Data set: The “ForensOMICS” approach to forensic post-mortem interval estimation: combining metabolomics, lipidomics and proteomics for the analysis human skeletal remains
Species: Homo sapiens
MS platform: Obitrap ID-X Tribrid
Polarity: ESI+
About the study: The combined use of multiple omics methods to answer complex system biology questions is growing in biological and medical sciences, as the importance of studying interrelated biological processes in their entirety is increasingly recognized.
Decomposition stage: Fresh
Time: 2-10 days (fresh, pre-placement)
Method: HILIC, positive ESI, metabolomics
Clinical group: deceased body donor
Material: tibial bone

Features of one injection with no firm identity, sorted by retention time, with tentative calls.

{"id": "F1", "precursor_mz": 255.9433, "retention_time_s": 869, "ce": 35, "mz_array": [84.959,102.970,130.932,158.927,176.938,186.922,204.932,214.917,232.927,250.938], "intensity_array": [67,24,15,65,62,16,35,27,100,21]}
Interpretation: Reads as inorganic or metal-containing ion. Confidence 0.80.

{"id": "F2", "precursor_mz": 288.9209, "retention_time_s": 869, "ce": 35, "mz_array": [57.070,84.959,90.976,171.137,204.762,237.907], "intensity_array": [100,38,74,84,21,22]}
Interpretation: No confident formula. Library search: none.

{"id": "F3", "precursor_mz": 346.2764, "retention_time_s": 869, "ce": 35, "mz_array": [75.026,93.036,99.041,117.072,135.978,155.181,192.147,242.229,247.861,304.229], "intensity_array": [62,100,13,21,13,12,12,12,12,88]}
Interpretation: Losses from the precursor: C3H6 to 304.229. Formula candidates: C19H40NO2S+ (56% of fragment height). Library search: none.

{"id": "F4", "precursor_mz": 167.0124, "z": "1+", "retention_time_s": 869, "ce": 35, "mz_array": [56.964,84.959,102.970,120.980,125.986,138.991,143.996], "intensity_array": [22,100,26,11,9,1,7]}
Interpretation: Probably not a sample metabolite as such: calcium adduct ion, CaC5H7N2O2+. Confidence 0.75.

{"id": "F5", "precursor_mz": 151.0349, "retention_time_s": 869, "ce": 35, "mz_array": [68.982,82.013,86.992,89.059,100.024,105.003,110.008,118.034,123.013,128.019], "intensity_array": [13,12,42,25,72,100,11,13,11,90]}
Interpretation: Probably not a sample metabolite as such: magnesium adduct ion, MgC5H7N2O2+. Confidence 0.79. The spectrum may be mixed.

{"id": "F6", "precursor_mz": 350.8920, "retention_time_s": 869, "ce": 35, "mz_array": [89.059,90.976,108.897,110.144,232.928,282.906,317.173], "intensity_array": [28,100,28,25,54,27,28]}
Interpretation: Reads as inorganic or metal-containing ion. Confidence 0.80.

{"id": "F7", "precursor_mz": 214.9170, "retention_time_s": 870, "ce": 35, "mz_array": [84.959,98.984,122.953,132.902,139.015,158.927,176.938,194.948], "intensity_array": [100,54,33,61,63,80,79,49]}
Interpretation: Reads as inorganic or metal-containing ion. Confidence 0.80.

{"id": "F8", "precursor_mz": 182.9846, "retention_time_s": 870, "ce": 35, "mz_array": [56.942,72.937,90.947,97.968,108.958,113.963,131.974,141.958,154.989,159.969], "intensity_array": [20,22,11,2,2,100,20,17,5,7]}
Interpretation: Reads as inorganic or metal-containing ion. Confidence 0.80.

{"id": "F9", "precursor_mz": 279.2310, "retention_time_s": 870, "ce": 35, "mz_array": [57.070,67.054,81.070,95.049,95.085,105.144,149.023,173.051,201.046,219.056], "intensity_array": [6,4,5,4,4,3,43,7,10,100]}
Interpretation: The ion is C18H31O2+. A better scan would help confirm this. Much of the strong signal is not assigned to this ion. The spectrum may be mixed.

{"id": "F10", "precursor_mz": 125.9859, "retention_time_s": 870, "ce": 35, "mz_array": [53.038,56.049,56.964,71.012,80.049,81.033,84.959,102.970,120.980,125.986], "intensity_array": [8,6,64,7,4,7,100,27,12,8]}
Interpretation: Probably not a sample metabolite as such: calcium adduct ion, CaC3H4NO2+. Confidence 0.65.

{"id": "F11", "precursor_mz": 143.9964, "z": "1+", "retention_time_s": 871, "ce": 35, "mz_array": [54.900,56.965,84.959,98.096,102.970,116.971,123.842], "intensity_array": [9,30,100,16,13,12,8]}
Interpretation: Reads as inorganic or metal-containing ion. A better scan would help confirm this. Confidence 0.78.

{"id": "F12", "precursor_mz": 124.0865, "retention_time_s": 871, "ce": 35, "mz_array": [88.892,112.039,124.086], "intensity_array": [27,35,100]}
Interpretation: The ion is C6H10N3+. A better scan would help confirm this.

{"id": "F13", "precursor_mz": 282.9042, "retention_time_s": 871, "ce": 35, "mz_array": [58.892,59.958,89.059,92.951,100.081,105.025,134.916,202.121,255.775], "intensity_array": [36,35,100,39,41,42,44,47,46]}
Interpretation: Reads as inorganic or metal-containing ion. A better scan would help confirm this. Confidence 0.78.

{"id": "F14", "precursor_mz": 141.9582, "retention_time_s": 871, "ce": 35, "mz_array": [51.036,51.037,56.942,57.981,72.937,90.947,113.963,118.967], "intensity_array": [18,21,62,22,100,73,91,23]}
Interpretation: Reads as inorganic or metal-containing ion. Confidence 0.80.

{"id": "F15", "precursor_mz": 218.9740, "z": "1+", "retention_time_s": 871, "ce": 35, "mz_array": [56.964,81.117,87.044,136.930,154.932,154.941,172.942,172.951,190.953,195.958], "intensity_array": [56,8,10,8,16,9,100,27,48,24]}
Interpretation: Reads as inorganic or metal-containing ion. Confidence 0.80.
